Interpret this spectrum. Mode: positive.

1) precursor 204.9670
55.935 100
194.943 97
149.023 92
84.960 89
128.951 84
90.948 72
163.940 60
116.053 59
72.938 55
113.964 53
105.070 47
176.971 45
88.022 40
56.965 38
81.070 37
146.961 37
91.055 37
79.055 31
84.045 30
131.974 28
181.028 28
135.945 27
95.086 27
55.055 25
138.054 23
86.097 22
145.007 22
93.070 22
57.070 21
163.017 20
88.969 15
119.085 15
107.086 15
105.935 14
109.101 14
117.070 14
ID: Probably not a sample metabolite as such: iron adduct ion, FeC4H7NO5+. This scan alone may not settle the call. Retention 6.6 min.

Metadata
MS platform: Q Exactive Plus
Run type: pooled QC
Method: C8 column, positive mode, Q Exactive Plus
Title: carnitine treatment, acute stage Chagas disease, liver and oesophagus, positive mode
